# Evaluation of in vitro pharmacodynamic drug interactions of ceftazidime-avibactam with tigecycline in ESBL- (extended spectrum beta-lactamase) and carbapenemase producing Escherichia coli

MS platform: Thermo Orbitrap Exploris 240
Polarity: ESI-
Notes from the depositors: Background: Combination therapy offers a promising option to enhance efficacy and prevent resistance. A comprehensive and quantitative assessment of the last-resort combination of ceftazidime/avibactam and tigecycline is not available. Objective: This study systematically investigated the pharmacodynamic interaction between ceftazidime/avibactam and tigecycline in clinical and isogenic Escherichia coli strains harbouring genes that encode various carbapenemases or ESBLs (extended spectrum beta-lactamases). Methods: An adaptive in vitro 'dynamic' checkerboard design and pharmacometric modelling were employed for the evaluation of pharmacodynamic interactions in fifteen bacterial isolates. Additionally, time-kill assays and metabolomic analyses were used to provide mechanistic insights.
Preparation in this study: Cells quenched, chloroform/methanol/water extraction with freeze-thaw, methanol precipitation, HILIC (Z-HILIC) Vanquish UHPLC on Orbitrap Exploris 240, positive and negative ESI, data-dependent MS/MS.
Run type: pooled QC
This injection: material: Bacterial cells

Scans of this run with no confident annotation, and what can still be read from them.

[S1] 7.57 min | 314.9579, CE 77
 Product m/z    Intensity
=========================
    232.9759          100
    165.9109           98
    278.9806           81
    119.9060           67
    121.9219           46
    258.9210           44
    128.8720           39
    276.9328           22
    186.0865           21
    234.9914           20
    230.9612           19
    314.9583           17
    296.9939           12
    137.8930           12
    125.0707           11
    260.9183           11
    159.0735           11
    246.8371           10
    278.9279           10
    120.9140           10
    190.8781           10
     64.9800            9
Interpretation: Likely inorganic or metal-containing ion. Estimated probability 0.80.

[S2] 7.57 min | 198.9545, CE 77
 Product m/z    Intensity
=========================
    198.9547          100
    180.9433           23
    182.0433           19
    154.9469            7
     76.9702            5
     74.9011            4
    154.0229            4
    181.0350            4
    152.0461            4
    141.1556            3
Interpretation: Likely inorganic or metal-containing ion. Estimated probability 0.80.

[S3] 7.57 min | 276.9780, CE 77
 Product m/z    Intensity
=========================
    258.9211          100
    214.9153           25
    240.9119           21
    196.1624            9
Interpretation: Likely inorganic or metal-containing ion. Estimated probability 0.80.

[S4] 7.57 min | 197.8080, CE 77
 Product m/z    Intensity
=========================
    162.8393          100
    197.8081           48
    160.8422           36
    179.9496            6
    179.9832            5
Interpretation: Likely inorganic or metal-containing ion. Estimated probability 0.65.

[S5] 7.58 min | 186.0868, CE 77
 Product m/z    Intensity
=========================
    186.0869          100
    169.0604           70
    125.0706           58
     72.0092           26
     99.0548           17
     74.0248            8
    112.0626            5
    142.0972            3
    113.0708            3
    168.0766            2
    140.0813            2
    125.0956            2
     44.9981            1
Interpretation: Mass differences fit NH3 to 169.0604.

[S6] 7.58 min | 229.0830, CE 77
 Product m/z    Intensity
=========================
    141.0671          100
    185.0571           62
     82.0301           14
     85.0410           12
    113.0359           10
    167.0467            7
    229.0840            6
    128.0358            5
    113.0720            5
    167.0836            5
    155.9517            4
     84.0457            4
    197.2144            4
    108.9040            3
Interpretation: Likely CC(O)C(NC(=O)C1CCC(=O)N1)C(=O)O or a close isomer (C9H14N2O5, [M-H]-). Class: Carboxylic acids and derivatives. Estimated probability 0.73.
Peak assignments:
  82.0301: C4H4NO-
  85.0410: C3H5N2O-
  113.0359: C4H5N2O2-
  113.0720: C5H9N2O-
  128.0358: C5H6NO3-
  141.0671: C6H9N2O2-
  167.0467: C7H7N2O3-
  167.0836: C8H11N2O2-
  185.0571: C7H9N2O4-
  229.0840: C9H13N2O5- precursor
Candidates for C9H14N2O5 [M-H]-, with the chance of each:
  CC(O)C(NC(=O)C1CCC(=O)N1)C(=O)O, p=73%
  none of these, p=27%

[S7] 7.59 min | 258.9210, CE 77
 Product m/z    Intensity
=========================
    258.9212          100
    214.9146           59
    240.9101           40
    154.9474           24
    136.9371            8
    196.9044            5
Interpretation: Likely inorganic or metal-containing ion. Estimated probability 0.80.

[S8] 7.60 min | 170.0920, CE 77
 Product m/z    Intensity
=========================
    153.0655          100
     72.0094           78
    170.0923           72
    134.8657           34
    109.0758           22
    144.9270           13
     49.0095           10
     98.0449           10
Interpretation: Mass differences fit NH3 to 153.0655.

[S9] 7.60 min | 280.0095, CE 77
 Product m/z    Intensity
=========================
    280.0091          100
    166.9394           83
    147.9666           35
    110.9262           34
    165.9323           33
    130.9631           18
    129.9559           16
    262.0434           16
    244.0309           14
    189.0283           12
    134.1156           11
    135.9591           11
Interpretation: Likely inorganic or metal-containing ion. Estimated probability 0.80.

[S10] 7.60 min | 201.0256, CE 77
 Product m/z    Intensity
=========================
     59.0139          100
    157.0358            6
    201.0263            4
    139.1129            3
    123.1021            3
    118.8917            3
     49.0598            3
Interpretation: Tentative formulas, best first: C5H13O4S2- 0.08.

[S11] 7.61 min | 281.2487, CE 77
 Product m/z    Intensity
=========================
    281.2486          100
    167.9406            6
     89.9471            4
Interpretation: The ion is C18H33O2-. A better scan would help confirm this.

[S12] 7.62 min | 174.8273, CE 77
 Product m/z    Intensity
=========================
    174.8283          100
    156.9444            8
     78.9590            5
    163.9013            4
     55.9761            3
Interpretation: Likely inorganic or metal-containing ion. Estimated probability 0.65.

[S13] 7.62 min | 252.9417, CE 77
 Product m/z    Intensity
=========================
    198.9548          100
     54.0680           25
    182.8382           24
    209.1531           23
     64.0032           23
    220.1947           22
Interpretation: Likely inorganic or metal-containing ion. A better scan would help confirm this. Estimated probability 0.78. The spectrum may be mixed.

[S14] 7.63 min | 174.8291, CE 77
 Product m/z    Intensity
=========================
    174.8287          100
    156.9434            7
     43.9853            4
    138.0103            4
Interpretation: Likely inorganic or metal-containing ion. A better scan would help confirm this. Estimated probability 0.78.

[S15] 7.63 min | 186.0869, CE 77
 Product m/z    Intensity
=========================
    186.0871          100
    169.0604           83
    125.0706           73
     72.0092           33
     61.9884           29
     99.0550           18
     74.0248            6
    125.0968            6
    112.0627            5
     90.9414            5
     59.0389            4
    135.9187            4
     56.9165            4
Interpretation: Mass differences fit NH3 to 169.0604.

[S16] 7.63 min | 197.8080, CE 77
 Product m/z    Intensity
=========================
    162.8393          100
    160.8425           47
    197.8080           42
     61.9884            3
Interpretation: Likely inorganic or metal-containing ion. A better scan would help confirm this. Estimated probability 0.78.
